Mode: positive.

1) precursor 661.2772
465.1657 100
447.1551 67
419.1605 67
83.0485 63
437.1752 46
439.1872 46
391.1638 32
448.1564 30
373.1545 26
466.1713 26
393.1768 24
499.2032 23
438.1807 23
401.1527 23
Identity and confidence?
Formula candidates: C29H45N2O15+ (100% of fragment height). RT 27.9 min.

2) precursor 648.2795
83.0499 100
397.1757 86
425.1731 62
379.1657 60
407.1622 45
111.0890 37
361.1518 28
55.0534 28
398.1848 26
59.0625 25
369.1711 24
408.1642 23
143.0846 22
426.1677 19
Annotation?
Small ions: 143.0846 C11H11+, 83.0499 C5H7O+, 55.0534 C4H7+. RT 27.8 min.

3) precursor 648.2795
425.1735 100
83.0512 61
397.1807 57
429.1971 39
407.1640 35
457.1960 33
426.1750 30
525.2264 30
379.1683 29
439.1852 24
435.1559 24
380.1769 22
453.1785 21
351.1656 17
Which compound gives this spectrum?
Not annotated. RT 27.8 min.

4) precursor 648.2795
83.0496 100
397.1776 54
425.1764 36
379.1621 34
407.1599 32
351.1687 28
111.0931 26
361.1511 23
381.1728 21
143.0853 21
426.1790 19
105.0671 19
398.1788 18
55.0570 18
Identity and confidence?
Small ions: 143.0853 C11H11+, 83.0496 C5H7O+. RT 27.8 min.

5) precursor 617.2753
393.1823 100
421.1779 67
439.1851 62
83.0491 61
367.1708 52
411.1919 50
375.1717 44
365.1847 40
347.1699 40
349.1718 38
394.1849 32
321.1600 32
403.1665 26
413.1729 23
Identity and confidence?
Unassigned. RT 27.6 min.

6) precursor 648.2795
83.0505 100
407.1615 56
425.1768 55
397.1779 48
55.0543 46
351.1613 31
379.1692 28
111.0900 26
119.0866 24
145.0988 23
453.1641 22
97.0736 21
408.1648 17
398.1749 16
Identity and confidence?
Small ions: 55.0543 C4H7+. RT 27.7 min.

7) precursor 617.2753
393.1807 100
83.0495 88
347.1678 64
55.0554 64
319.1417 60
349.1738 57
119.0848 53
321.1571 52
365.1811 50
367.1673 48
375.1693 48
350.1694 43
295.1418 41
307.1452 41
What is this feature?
Small ions: 119.0848 C9H11+, 83.0495 C5H7O+. RT 27.6 min.

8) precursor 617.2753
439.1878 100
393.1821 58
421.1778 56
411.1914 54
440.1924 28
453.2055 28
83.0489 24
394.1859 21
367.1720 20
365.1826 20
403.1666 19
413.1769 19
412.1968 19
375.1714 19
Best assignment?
Unknown. RT 27.6 min.

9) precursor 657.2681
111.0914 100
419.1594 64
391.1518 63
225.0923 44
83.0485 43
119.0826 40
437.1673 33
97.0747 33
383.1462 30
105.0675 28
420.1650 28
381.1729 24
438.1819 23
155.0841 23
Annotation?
Small ions: 111.0914 C6H11N2+. RT 27.0 min.

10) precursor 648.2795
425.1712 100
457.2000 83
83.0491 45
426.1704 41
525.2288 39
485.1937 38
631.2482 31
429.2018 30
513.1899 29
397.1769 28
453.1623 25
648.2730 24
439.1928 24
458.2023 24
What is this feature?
Formula candidates: C36H42NO10+ (92% of fragment height). RT 27.7 min.

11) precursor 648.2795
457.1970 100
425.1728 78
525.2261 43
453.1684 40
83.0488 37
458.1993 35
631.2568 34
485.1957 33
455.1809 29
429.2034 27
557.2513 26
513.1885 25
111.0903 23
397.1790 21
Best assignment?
Not annotated. RT 27.8 min.

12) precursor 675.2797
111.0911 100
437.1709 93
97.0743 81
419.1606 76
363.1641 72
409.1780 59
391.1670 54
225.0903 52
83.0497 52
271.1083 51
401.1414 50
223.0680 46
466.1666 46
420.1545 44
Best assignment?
Small ions: 111.0911 C6H11N2+, 83.0497 C5H7O+. RT 27.0 min.

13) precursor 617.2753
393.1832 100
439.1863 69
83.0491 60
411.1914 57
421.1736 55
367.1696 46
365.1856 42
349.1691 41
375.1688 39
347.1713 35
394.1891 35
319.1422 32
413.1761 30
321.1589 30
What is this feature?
Unknown. RT 27.7 min.

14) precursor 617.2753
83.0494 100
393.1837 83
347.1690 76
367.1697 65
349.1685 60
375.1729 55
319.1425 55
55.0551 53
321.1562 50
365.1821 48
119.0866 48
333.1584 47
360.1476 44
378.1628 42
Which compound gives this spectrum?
Small ions: 83.0494 C5H7O+, 55.0551 C4H7+. RT 27.7 min.

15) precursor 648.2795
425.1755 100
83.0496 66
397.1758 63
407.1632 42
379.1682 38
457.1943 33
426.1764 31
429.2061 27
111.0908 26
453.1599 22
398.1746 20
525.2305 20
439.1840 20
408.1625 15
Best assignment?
Small ions: 111.0908 C6H11N2+, 83.0496 C5H7O+. RT 27.7 min.

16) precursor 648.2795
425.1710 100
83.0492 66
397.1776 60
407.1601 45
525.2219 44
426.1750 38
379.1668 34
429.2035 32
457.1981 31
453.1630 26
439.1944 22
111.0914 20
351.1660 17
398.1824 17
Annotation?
Small ions: 111.0914 C6H11N2+. RT 27.8 min.

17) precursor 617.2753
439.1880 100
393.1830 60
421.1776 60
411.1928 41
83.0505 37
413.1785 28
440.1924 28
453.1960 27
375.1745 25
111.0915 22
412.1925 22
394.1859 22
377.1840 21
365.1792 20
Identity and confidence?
Small ions: 111.0915 C6H11N2+. RT 27.4 min.

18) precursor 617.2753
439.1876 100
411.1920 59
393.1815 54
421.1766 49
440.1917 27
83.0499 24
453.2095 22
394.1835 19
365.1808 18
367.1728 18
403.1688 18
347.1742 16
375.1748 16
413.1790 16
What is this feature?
Small ions: 83.0499 C5H7O+. RT 27.7 min.

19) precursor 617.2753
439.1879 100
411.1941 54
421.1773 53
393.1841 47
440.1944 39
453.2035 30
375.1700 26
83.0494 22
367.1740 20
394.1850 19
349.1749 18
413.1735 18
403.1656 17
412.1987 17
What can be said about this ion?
Small ions: 83.0494 C5H7O+. RT 27.7 min.

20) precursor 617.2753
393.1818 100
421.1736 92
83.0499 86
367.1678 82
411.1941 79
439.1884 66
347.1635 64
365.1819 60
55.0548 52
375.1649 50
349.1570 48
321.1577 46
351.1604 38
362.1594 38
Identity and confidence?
Small ions: 83.0499 C5H7O+, 55.0548 C4H7+. RT 27.4 min.

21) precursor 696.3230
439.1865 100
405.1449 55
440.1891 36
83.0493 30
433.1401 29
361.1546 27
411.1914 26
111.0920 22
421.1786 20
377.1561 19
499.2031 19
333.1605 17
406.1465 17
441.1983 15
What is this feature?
Small ions: 111.0920 C6H11N2+, 83.0493 C5H7O+. RT 27.8 min.

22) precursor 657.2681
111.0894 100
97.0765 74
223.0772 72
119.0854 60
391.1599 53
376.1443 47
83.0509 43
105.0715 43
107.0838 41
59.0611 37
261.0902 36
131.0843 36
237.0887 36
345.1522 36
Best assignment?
Small ions: 119.0854 C9H11+, 97.0765 C5H9N2+, 59.0611 C2H7N2+. RT 27.0 min.

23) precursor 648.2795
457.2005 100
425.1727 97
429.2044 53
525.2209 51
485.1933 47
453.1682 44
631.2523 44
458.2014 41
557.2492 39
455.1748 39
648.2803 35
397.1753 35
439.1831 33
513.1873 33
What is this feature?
Neutral losses: NH3 to 631.2523. RT 27.8 min.

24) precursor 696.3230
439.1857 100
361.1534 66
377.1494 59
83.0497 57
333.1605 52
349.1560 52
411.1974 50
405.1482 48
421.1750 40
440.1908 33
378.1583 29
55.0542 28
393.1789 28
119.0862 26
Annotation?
Small ions: 119.0862 C9H11+, 83.0497 C5H7O+, 55.0542 C4H7+. RT 27.8 min.

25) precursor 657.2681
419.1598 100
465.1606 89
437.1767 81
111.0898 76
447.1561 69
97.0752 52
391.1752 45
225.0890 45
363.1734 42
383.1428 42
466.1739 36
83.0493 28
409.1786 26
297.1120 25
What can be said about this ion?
Small ions: 97.0752 C5H9N2+, 83.0493 C5H7O+. RT 27.0 min.

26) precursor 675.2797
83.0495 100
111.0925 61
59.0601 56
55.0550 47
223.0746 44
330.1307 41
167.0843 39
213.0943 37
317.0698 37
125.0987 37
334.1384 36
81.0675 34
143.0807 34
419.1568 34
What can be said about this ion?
Small ions: 83.0495 C5H7O+, 59.0601 C2H7N2+, 55.0550 C4H7+. RT 27.0 min.

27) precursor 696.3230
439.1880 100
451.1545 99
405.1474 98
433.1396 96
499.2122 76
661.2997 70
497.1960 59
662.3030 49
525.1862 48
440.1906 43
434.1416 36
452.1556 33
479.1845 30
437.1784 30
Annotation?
No confident match or formula. RT 27.8 min.

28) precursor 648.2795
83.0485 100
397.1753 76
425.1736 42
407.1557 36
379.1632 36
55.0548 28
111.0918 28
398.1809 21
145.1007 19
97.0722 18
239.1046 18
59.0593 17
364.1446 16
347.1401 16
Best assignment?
Small ions: 145.1007 C11H13+, 111.0918 C6H11N2+, 59.0593 C2H7N2+, 55.0548 C4H7+. RT 27.8 min.

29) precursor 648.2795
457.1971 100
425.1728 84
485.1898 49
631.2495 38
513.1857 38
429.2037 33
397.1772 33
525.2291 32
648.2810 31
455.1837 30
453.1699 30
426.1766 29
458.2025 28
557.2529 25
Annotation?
Neutral losses: NH3 to 631.2495. RT 27.8 min.

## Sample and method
Source: Sarcandra hainanensis
Instrument: 6520B Q-TOF LC/MS
Sample metadata: material: plant extract
Dataset: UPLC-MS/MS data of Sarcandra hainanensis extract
